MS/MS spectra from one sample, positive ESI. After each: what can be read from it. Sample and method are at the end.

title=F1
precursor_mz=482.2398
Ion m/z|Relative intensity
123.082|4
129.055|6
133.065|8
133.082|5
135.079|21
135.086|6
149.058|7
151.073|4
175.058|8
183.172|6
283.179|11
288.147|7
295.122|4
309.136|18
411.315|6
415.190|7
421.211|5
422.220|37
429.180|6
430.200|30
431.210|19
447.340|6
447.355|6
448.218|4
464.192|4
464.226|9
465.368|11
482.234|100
Precursor loses H2O to 464.226, C2H4O2 to 422.220. Small ions: 123.082 C8H11O+. No confident formula. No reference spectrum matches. Retention 0.7 min.

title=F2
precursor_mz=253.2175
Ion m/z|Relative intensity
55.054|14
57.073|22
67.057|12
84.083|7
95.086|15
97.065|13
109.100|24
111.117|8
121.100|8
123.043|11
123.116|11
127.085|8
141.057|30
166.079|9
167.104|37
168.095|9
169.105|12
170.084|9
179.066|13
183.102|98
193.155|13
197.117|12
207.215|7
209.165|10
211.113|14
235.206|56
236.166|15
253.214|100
Precursor loses H2O to 235.206. Small ions: 111.117 C8H15+, 95.086 C7H11+, 55.054 C4H7+. No confident formula. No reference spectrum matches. Retention 0.7 min.

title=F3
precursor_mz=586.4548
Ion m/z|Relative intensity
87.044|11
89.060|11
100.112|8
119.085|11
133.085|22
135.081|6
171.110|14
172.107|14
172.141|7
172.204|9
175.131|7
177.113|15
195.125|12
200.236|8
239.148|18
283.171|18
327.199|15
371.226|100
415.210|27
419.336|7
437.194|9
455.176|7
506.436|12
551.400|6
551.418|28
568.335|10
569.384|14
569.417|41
Ion formula probably C29H64NO10+. This spectrum alone may not be enough to confirm it. (p = 0.67). Retention 0.7 min.
Ranked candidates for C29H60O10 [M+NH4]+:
CCOCC(C)OCC(C)OCC(C)OCC(C)OCC(C)OCC(C)OCC(C)OCC(C)OCC(C)O (22%)
CCOC(C)COC(C)COC(C)COC(C)COC(C)COC(C)COC(C)COC(C)COC(C)CO (17%)
not listed (61%)
Annotated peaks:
87.044: C4H7O2+
89.060: C4H9O2+
119.085: C9H11+
133.085: C6H13O3+
135.081: C9H11O+
177.113: C8H17O4+
195.125: C8H19O5+
200.236: C13H30N+
239.148: C10H23O6+
283.171: C19H23O2+
327.199: C14H31O8+
371.226: C16H35O9+
551.418: C29H59O9+ loss of H2O + NH3

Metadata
Organism or sample type: Rattus norvegicus
Treatment: 8 weeks exercise training
Time: 106 week of age
Sex: Female
Material: plasma
Strain: low responder to training (LRT)
Method: RP LC-QTOF
Dataset: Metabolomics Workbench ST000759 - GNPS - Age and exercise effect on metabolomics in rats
